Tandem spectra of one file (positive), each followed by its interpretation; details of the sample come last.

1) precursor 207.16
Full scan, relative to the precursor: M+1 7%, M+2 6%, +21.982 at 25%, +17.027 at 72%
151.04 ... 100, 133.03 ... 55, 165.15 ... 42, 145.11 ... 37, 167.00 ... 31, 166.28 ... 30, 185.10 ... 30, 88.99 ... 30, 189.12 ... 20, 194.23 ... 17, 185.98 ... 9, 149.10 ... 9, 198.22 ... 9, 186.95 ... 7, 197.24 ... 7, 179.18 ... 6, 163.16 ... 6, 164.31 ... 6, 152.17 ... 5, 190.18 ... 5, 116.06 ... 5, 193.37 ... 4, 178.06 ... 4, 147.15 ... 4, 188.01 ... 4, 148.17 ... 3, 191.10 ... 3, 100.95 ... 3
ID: Tentative composition C10H23O4+. The call may need more than this one scan. Observed at 28.2 min. CE 35.

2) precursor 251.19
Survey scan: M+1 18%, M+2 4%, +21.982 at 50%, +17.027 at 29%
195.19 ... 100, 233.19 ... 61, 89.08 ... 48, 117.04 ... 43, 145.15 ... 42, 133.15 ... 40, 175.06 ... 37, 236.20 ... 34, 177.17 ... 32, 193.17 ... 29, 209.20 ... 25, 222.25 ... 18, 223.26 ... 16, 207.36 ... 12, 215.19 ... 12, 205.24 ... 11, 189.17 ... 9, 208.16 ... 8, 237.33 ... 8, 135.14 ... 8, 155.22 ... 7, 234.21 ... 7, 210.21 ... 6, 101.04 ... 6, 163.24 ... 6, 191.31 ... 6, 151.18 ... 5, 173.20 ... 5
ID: Tentative composition C12H27O5+. The call may need more than this one scan. Observed at 28.2 min. CE 35.

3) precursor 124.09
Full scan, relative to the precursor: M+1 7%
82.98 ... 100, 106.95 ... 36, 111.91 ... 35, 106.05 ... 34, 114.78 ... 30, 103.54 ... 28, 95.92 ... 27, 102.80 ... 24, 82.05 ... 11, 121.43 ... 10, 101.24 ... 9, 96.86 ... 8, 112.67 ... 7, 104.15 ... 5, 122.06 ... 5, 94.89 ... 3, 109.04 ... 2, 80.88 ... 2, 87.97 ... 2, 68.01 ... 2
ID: Tentative composition C6H10N3+. The call may need more than this one scan. Observed at 28.2 min. CE 35.

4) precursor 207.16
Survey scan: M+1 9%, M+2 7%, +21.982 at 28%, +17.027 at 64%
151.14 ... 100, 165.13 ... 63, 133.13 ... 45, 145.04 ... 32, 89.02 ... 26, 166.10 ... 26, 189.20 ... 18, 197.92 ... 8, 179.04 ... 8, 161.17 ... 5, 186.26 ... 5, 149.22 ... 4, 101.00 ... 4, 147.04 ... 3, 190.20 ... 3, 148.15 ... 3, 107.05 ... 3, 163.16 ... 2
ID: Tentative composition C10H23O4+. The call may need more than this one scan. Observed at 28.2 min. CE 35.

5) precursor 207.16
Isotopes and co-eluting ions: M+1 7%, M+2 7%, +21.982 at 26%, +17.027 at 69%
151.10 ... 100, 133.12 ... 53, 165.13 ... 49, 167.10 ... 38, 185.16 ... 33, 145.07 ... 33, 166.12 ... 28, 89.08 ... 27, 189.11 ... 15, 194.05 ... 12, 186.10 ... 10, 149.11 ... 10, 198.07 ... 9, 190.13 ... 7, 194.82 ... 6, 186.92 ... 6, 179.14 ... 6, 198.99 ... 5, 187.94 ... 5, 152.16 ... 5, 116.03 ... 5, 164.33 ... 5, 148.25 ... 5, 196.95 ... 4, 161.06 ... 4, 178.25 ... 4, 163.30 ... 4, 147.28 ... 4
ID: Tentative composition C10H23O4+. The call may need more than this one scan. Observed at 28.2 min. CE 35.

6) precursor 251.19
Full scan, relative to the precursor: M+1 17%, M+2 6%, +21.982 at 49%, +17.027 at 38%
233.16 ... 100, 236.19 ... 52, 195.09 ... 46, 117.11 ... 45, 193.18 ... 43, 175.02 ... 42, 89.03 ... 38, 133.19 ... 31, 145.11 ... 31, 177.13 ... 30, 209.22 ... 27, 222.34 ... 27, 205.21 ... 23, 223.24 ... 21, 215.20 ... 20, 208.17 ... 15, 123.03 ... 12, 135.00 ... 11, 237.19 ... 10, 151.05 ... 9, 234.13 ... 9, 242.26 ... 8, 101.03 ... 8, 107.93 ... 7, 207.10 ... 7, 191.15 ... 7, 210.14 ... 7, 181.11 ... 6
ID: Tentative composition C12H27O5+. The call may need more than this one scan. Observed at 28.2 min. CE 35.

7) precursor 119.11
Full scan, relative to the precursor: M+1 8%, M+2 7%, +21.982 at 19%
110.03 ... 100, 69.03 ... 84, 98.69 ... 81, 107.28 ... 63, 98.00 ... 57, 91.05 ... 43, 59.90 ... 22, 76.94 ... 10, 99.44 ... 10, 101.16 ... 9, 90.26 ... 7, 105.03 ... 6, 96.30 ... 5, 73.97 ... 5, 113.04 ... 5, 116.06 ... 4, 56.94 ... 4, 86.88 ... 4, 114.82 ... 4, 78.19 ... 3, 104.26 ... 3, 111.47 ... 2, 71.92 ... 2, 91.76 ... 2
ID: Tentative composition C6H15O2+. The call may need more than this one scan. Observed at 28.3 min. CE 35.

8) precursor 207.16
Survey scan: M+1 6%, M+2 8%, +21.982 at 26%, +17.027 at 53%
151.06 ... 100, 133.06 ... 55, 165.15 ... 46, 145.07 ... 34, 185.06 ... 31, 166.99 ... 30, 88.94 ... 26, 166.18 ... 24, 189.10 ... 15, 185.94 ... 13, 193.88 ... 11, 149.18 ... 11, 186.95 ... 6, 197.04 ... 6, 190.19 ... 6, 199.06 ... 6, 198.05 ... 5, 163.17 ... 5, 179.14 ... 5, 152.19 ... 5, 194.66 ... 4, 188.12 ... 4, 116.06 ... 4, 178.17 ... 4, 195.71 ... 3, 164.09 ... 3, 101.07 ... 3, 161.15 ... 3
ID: Tentative composition C10H23O4+. The call may need more than this one scan. Observed at 28.3 min. CE 35.

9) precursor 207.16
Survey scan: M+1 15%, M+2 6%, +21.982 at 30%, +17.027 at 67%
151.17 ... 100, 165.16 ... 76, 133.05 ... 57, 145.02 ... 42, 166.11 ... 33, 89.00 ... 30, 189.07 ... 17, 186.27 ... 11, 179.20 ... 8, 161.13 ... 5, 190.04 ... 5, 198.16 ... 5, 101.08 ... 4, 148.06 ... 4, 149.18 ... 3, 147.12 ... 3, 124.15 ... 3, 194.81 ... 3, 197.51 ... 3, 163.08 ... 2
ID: Tentative composition C10H23O4+. The call may need more than this one scan. Observed at 28.3 min. CE 35.

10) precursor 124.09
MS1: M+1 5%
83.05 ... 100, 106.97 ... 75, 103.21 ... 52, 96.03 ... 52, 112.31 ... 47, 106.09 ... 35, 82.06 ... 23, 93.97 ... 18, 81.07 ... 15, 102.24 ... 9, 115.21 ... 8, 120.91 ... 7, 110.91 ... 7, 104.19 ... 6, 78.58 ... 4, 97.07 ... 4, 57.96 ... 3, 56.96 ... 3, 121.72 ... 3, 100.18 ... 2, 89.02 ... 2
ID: Tentative composition C6H10N3+. The call may need more than this one scan. Observed at 28.3 min. CE 35.

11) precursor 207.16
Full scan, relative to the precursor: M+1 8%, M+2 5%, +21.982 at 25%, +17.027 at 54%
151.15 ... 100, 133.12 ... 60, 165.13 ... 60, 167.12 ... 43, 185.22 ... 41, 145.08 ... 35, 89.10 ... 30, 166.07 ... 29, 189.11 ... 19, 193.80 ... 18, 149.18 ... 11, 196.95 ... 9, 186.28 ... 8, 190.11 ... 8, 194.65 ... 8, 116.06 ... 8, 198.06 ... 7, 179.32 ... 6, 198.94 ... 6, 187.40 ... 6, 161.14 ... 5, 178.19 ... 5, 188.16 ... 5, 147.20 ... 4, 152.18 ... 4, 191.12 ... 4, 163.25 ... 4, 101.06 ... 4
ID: Tentative composition C10H23O4+. The call may need more than this one scan. Observed at 28.4 min. CE 35.

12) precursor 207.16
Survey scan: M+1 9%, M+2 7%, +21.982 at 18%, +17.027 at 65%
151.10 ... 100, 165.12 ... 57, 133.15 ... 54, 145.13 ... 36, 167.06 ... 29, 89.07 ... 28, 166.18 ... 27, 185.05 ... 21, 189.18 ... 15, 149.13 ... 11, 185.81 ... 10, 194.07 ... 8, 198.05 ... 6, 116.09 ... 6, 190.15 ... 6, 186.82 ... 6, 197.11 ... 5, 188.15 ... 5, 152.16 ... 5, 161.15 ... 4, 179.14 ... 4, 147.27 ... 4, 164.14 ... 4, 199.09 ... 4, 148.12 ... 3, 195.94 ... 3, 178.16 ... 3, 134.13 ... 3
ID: Tentative composition C10H23O4+. The call may need more than this one scan. Observed at 28.4 min. CE 35.

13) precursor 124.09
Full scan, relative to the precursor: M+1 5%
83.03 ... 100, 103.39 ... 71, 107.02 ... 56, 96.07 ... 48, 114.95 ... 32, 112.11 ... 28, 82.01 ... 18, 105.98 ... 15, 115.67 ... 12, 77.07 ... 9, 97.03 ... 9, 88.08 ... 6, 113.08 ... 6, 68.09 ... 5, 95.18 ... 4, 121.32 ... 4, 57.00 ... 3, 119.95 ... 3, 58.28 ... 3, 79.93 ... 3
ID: Tentative composition C6H10N3+. The call may need more than this one scan. Observed at 28.4 min. CE 35.

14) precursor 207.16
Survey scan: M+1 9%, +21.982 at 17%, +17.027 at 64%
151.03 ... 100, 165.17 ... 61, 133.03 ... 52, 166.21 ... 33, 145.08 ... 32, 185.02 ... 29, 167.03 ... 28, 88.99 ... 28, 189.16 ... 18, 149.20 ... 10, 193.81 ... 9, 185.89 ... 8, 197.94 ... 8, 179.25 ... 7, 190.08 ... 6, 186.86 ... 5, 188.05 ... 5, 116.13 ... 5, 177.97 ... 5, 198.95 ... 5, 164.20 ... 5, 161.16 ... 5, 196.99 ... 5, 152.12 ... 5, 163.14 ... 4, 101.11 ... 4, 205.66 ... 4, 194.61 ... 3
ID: Tentative composition C10H23O4+. The call may need more than this one scan. Observed at 28.4 min. CE 35.

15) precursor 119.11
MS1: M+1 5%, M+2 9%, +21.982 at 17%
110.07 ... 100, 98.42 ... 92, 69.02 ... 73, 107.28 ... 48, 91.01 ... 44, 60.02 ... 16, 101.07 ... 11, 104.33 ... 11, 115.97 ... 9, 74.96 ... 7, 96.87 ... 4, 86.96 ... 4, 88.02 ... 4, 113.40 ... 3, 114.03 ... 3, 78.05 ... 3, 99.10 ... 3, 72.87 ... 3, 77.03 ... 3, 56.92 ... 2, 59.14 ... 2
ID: Tentative composition C6H15O2+. The call may need more than this one scan. Observed at 28.4 min. CE 35.

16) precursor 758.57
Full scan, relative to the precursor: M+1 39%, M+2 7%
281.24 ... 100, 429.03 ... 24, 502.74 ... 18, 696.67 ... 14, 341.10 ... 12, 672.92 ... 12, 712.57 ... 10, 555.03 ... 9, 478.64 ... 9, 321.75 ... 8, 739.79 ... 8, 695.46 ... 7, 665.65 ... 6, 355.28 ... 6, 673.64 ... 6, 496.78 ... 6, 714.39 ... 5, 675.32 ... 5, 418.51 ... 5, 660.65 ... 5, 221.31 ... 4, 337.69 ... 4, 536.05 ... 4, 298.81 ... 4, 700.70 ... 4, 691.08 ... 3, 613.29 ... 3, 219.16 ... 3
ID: Tentative composition C42H81NO8P+. The call may need more than this one scan. Estimated probability 0.72. Observed at 28.5 min. CE 35.

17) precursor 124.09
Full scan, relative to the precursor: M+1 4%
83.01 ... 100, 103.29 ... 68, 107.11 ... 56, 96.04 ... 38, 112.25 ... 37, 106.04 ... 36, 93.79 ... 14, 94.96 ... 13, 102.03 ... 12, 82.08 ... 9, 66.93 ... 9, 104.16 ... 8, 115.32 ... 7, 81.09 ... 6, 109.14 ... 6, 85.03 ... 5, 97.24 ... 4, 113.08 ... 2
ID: Tentative composition C6H10N3+. The call may need more than this one scan. Observed at 28.5 min. CE 35.

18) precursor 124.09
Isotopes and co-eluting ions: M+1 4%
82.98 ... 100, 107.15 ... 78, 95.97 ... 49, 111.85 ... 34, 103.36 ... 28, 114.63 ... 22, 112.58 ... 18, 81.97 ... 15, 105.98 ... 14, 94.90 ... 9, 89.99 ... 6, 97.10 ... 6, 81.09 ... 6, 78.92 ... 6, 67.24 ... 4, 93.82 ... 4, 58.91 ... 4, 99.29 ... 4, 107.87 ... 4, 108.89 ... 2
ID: Tentative composition C6H10N3+. The call may need more than this one scan. Observed at 28.5 min. CE 35.

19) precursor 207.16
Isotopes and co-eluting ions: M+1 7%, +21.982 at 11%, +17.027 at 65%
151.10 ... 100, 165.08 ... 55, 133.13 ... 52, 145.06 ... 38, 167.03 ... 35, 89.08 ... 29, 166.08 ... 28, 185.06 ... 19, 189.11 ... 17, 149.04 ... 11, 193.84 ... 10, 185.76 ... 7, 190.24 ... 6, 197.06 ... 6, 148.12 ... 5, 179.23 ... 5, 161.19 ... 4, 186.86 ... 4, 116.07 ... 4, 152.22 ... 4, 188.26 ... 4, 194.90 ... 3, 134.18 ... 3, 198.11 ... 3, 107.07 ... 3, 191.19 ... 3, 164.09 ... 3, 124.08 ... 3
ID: Tentative composition C10H23O4+. The call may need more than this one scan. Observed at 28.5 min. CE 35.

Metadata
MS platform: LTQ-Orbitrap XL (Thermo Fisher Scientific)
Run details: blank or medium control
Dataset: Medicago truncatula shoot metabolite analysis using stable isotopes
